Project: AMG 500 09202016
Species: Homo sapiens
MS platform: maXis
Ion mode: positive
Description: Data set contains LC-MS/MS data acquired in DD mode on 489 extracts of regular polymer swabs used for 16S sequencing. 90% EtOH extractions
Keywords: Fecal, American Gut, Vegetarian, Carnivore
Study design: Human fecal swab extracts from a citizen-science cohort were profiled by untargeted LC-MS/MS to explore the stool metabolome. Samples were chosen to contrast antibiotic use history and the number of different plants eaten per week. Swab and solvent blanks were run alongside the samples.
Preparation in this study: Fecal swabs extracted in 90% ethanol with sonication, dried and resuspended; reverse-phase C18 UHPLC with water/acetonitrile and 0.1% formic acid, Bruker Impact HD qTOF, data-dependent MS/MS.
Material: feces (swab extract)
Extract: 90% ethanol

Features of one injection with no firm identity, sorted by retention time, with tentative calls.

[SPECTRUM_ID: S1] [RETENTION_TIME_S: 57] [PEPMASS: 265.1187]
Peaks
84.0448 | 0.469 [C4H6NO+]
91.0533 | 0.233
101.0718 | 0.292 [C4H9N2O+]
120.0850 | 0.160
130.0283 | 0.206
130.0506 | 1.000 [C5H8NO3+]
136.0772 | 0.224 [C8H10NO+]
147.0764 | 0.169 [C5H11N2O3+]
207.1240 | 0.132
265.1170 | 0.203 [precursor]
Interpretation: Likely Phenylacetylglutamine, NC(=O)CCC(NC(=O)Cc1ccccc1)C(=O)O or a close isomer (C13H16N2O4, [M+H]+). Likely class: Carboxylic acids and derivatives.
Ranked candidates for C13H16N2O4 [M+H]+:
- Phenylacetylglutamine, NC(=O)CCC(NC(=O)Cc1ccccc1)C(=O)O, p=0.39
- something else, p=0.61

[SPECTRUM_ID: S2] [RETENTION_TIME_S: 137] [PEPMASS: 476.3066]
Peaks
89.0604 | 0.622 [C4H9O2+ (piece *CCOCCO)]
133.0866 | 1.000 [C6H13O3+ (piece *CCOCCOCCO)]
177.1138 | 0.377 [C8H17O4+ (piece *CCOCCOCCOCCO)]
221.1365 | 0.292
265.1634 | 0.086
309.1882 | 0.120
371.2294 | 0.113 [C16H35O9+ (piece *OCCOCCOCCOCCOCCOCCOCCOCCO)]
459.2802 | 0.613
460.2786 | 0.127 [C19H42NO11+ (CH4 lost)]
473.1974 | 0.139
Interpretation: Likely decaethylene glycol, OCCOCCOCCOCCOCCOCCOCCOCCOCCOCCO (C20H42O11, [M+NH4]+). Likely class: Organooxygen compounds.
Ranked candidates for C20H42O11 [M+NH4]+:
- decaethylene glycol, OCCOCCOCCOCCOCCOCCOCCOCCOCCOCCO, p=0.83
- something else, p=0.17

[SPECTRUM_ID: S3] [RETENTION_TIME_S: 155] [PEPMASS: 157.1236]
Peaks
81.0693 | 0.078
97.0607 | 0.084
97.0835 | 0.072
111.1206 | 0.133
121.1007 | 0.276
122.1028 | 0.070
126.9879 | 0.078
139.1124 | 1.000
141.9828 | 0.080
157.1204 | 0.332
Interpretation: Precursor loses H2O to 139.1124. By mass alone: 139.1124 C9H15O+.

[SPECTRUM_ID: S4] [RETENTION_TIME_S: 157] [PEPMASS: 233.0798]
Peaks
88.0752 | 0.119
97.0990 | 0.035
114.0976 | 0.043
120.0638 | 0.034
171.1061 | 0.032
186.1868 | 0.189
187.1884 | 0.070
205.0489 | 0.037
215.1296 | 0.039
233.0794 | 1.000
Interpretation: Precursor loses C2H4 to 205.0489.

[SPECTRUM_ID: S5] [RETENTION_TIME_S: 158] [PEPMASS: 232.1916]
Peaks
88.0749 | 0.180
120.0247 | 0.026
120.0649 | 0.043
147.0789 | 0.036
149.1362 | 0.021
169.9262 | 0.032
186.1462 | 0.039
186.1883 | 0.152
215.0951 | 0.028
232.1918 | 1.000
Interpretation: Tentative composition C12H26NO3+.

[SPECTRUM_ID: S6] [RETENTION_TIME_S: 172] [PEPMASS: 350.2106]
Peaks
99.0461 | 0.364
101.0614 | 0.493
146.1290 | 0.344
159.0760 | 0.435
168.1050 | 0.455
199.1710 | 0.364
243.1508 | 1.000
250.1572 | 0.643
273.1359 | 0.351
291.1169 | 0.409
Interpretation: By mass alone: 146.1290 C6H16N3O+.

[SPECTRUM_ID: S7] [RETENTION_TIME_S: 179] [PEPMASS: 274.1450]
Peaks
95.0902 | 0.112
115.0551 | 0.254 [C9H7+]
123.0431 | 0.182
133.0660 | 0.275 [C9H9O+]
143.0472 | 0.077
151.1001 | 0.112 [C9H13NO+•]
152.1046 | 0.093
161.0580 | 0.215
189.0559 | 0.701 [C11H9O3+ (C5H11N lost)]
274.1447 | 1.000 [precursor]
Interpretation: Tentative composition C16H20NO3+. This scan alone may not settle the call.

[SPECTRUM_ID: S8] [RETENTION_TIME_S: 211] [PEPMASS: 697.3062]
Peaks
81.0690 | 0.054
95.0859 | 0.093 [C7H11+]
141.0711 | 0.068 [C11H9+]
143.0855 | 0.069 [C11H11+]
155.0860 | 0.096 [C12H11+]
199.1339 | 0.094 [C11H19O3+]
397.2004 | 0.073 [C22H30NaO5+]
637.2889 | 0.112
695.4637 | 0.057
697.3051 | 1.000 [precursor]
Interpretation: Tentative composition C32H50NaO15+.
